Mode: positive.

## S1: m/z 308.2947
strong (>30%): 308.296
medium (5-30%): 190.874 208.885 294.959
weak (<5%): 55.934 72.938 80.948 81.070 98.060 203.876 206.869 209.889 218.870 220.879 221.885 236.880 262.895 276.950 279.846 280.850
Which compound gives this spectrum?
Tentative composition C20H38NO+. A better scan would help confirm this. The spectrum may be mixed. It comes off at 15.9 min. Energy setting: 32.

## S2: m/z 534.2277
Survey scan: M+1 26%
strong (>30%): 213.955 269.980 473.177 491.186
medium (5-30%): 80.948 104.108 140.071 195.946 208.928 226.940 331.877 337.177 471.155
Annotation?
By mass alone: 140.071 C7H10NO2+, 104.108 C5H14NO+. Possible markers: 104.108 (choline). It comes off at 15.9 min. Energy setting: 32.

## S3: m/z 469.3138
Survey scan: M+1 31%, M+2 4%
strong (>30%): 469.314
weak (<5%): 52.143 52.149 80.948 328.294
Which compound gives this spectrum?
Tentative composition C22H47NO7P+. The selected precursor is its M+1 isotope peak. It comes off at 15.9 min. Energy setting: 32.

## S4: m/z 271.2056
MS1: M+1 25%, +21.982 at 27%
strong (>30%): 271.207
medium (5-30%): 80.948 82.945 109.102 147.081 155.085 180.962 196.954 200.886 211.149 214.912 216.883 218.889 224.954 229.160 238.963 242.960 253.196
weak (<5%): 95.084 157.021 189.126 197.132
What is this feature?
Tentative composition C19H27O+. This spectrum alone may not be enough to confirm it. It comes off at 15.9 min. Energy setting: 32.

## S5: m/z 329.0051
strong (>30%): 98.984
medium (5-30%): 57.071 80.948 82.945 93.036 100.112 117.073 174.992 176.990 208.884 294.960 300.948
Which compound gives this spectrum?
Likely inorganic or metal-containing ion. (p = 0.80) The spectrum may be mixed. It comes off at 15.9 min. Energy setting: 32.

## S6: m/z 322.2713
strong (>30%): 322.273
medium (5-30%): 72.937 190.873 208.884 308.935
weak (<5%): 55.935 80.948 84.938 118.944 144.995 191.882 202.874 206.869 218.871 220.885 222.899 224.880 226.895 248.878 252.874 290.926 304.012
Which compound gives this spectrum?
The ion is C18H37NNaO2+. This ion alone may not settle the call. The spectrum may be mixed. It comes off at 15.9 min. Energy setting: 32.

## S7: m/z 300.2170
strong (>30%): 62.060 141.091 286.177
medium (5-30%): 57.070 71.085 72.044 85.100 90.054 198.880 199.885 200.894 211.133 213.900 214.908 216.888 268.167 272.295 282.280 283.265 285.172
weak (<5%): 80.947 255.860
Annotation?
Tentative composition C16H30NO4+. This spectrum alone may not be enough to confirm it. (p = 0.79) The spectrum may be mixed. It comes off at 15.9 min. Energy setting: 32.
Fragment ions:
  m/z 57.070 C4H9+
  m/z 62.060 C2H8NO+
  m/z 71.085 C5H11+
  m/z 72.044 C3H6NO+
  m/z 90.054 C3H8NO2+
  m/z 141.091 C8H13O2+
  m/z 211.133 C12H19O3+ (loss of C4H11NO)
  m/z 268.167 C15H24O4+•

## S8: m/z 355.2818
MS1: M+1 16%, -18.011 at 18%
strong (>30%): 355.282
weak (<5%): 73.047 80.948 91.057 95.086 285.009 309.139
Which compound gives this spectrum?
Likely siloxane background ion. A better scan would help confirm this. (p = 0.93). It comes off at 16.0 min. Energy setting: 32.

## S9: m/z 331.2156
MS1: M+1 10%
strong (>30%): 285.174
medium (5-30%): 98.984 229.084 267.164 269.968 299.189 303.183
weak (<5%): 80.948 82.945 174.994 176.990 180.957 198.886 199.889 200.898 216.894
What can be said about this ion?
Neutral losses: C2H4 to 303.183, C2H6O to 285.174. It comes off at 16.0 min. Energy setting: 32.

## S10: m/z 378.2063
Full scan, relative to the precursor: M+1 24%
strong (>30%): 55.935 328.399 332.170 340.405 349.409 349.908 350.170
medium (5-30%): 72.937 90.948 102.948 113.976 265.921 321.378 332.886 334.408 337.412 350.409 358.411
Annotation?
Probably not a sample metabolite as such: iron adduct ion, FeC17H38O5+. A better scan would help confirm this. (p = 0.70). It comes off at 16.0 min. Energy setting: 32.

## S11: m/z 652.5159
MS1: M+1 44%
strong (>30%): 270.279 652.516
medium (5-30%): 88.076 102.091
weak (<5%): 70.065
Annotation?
Ranked ion formulas (unconfirmed): C38H70NO7+ (100% of fragment height). If right, neutral C38H69NO7, [M+H]+. If C38H70NO7+: assigned ions: 270.279 C17H36NO+, 102.091 C5H12NO+, 88.076 C4H10NO+, 70.065 C4H8N+. It comes off at 16.0 min. Energy setting: 32.

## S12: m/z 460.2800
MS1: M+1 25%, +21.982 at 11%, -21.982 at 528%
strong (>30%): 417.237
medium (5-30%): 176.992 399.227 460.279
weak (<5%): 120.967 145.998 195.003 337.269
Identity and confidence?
A weak lead: LPE O-16:1, C21H44NO6P, [M+Na]+. (p = 0.54). It comes off at 16.0 min. Energy setting: 32.
Fragment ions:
  m/z 145.998 C2H6NNaO3P+
  m/z 176.992 C3H7NaO5P+
  m/z 195.003 C3H9NaO6P+
  m/z 399.227 C19H37NaO5P+ (loss of C2H7NO)
  m/z 417.237 C19H39NaO6P+ (loss of C2H5N)
  m/z 460.279 precursor

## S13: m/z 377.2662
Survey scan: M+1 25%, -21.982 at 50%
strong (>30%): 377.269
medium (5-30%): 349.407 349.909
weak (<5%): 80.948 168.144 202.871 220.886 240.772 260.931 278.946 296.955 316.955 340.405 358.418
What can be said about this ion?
The ion is C21H38NaO4+. This ion alone may not settle the call. It comes off at 16.0 min. Energy setting: 32.

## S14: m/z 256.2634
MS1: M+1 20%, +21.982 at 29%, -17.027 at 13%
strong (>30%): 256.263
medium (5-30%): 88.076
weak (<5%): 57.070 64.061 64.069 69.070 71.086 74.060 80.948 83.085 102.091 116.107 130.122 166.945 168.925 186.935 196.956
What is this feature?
Likely Palmitamide, CCCCCCCCCCCCCCCC(N)=O or a close isomer (C16H33NO, [M+H]+). Class: Fatty Acyls. (p = 0.84). It comes off at 16.0 min. Energy setting: 32.
Fragment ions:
  m/z 57.070 C4H9+
  m/z 69.070 C5H9+
  m/z 71.086 C5H11+
  m/z 74.060 C3H8NO+
  m/z 83.085 C6H11+
  m/z 88.076 C4H10NO+
  m/z 102.091 C5H12NO+
  m/z 116.107 C6H14NO+
  m/z 130.122 C7H16NO+
  m/z 256.263 precursor
Structure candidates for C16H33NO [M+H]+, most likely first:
  Palmitamide, CCCCCCCCCCCCCCCC(N)=O (0.84)
  other (0.16)

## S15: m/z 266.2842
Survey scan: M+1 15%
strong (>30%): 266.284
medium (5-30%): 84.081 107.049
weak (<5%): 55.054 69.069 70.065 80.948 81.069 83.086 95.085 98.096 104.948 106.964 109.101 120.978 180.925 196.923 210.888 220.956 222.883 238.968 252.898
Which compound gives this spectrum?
Tentative composition C18H36N+. May be an in-source fragment. It comes off at 16.0 min. Energy setting: 32.

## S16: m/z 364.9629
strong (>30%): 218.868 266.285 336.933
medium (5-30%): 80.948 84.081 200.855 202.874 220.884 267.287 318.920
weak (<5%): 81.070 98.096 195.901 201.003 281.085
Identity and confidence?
Likely inorganic or metal-containing ion. (p = 0.80) The spectrum may be mixed. It comes off at 16.0 min. Energy setting: 32.

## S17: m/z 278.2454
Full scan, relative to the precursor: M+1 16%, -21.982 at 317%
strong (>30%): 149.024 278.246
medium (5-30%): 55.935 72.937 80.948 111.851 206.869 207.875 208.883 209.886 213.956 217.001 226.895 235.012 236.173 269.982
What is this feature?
The ion is C16H33NNaO+. This ion alone may not settle the call. It comes off at 16.0 min. Energy setting: 32.

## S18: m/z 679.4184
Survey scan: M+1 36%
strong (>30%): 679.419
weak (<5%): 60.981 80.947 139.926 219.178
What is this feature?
Tentative composition C39H60NaO8+. A better scan would help confirm this. It comes off at 16.0 min. Energy setting: 32.

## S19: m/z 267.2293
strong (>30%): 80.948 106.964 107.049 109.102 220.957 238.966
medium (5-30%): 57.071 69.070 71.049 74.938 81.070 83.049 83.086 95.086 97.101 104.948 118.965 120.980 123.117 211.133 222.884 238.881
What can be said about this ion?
Not annotated. The spectrum may be mixed. It comes off at 16.0 min. Energy setting: 32.

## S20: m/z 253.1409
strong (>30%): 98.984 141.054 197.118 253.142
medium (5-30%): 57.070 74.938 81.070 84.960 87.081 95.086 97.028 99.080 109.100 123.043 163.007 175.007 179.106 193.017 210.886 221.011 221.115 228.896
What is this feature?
Tentative composition C12H22NaO4+. (p = 0.64) The spectrum may be mixed. It comes off at 16.0 min. Energy setting: 32.
Fragment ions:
  m/z 57.070 C4H9+
  m/z 81.070 C6H9+
  m/z 87.081 C5H11O+
  m/z 95.086 C7H11+
  m/z 97.028 C5H5O2+
  m/z 99.080 C6H11O+
  m/z 109.100 C8H13+
  m/z 141.054 C7H9O3+
  m/z 179.106 C11H15O2+ (loss of CH7NaO2)
  m/z 197.118 C11H17O3+ (loss of CH5NaO)
  m/z 221.115 C11H18NaO3+ (loss of CH4O)
  m/z 253.142 precursor
Structure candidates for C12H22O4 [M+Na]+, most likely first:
  Dodecanedioic acid, O=C(O)CCCCCCCCCCC(=O)O (0.40)
  other (0.60)

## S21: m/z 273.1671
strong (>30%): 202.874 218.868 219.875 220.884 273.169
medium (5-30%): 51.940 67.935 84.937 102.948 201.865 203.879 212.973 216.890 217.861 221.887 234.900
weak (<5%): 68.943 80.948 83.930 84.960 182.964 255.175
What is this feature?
Likely inorganic or metal-containing ion. (p = 0.80) The spectrum may be mixed. It comes off at 16.0 min. Energy setting: 32.

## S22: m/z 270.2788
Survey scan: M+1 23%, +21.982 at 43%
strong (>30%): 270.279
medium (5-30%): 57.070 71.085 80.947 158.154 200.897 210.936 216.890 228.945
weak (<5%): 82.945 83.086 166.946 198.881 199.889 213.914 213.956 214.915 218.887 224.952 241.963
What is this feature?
Tentative composition C17H36NO+. It comes off at 16.0 min. Energy setting: 32.

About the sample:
Species: Homo sapiens
MS platform: Thermo Q Exactive HF-X Orbitrap
Preparation in this study: Seminal plasma (50 µL) extracted with methanol containing tryptophan-d5, dried, reconstituted in water-methanol; reversed-phase UPLC HSS T3 C18, Q Exactive HF-X Orbitrap.
Birth outcome: Not-live birth
Clinical group: normal semen quality
Material: seminal plasma
This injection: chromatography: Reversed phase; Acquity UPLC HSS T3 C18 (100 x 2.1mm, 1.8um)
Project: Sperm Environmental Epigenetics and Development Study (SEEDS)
